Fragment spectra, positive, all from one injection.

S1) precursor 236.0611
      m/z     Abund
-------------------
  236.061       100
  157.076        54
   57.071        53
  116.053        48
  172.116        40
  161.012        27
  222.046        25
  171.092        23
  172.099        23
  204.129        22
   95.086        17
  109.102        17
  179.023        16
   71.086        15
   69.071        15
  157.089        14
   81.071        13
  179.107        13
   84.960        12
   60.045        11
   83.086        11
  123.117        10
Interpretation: By mass alone: 95.086 C7H11+, 83.086 C6H11+, 81.071 C6H9+, 71.086 C5H11+, 69.071 C5H9+, 60.045 C2H6NO+, 57.071 C4H9+. Elutes at 36.0 min.

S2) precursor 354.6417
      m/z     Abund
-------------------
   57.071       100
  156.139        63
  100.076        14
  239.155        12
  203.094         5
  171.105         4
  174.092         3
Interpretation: By mass alone: 100.076 C5H10NO+, 57.071 C4H9+. Elutes at 36.0 min.

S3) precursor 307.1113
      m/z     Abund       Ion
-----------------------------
  172.076       100 C11H10NO+
  307.112        47 C15H19N2O3S+ (precursor)
  174.092        25
  157.089        24 C11H11N+•
   57.071        20   C4H9+
  292.125        19
  172.116        17
  116.053        17 C5H10NS+
   71.086        16  C5H11+
  171.105        14
   84.081        13 C5H10N+
  170.096        13
   95.086        12  C7H11+
  234.059        11 C12H12NO2S+ (loss of C3H7NO)
  173.080        10
  123.117         9  C9H15+
  149.024         9 C8H5O3+
  109.102         9  C8H13+
   83.086         8  C6H11+
   69.071         8   C5H9+
   81.071         7   C6H9+
   85.102         7  C6H13+
Interpretation: Best ion formula, uncertain: C15H19N2O3S+. (p = 0.75). Elutes at 36.0 min.

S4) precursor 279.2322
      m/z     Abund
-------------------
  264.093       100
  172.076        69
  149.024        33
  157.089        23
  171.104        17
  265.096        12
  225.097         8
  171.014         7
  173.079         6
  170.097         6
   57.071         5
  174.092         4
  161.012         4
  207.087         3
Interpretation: By mass alone: 57.071 C4H9+. Elutes at 36.0 min.

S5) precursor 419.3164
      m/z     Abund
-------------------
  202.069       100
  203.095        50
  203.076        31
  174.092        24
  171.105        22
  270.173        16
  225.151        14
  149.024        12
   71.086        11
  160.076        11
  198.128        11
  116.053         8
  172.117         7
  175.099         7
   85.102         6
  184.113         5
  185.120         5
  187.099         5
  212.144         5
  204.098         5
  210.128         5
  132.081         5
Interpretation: Best ion formula, uncertain: C26H43O4+. The call may need more than this one scan. Much of the strong signal is not assigned to this ion. Elutes at 36.0 min.

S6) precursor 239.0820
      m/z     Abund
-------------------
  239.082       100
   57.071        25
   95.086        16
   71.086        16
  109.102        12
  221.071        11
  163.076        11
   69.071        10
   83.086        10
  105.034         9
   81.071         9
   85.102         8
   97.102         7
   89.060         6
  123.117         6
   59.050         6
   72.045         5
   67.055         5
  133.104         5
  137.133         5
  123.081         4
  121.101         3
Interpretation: Mass differences fit H2O to 221.071. By mass alone: 123.117 C9H15+, 123.081 C8H11O+, 121.101 C9H13+, 109.102 C8H13+, 97.102 C7H13+, 95.086 C7H11+, 85.102 C6H13+, 83.086 C6H11+, 81.071 C6H9+, 72.045 C3H6NO+, 71.086 C5H11+, 69.071 C5H9+, 67.055 C5H7+, 59.050 C3H7O+, 57.071 C4H9+. Elutes at 36.0 min.

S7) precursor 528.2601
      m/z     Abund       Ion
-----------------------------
  310.143       100 C16H22O6+•
  174.092        71
  234.059        56
  170.097        38
  202.086        16 C12H12NO2+
  190.127        12
   57.071        12   C4H9+
  311.145         9
  295.121         9
  146.097         8 C10H12N+
  235.062         6
  175.094         6
  131.049         5  C9H7O+
Interpretation: Best ion formula, uncertain: C29H38NO8+. (p = 0.57). Elutes at 36.0 min.

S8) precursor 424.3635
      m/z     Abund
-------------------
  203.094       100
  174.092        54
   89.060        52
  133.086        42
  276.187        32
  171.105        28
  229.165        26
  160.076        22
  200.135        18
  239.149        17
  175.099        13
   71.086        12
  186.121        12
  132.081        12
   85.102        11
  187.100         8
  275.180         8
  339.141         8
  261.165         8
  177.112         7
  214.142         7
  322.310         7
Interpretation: The ion is C22H50NO6+. This scan alone may not settle the call. Elutes at 36.0 min.

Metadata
Source given for the study: environmental samples
Method: amino acid targeted analysis
Material: fracking fluid
Title: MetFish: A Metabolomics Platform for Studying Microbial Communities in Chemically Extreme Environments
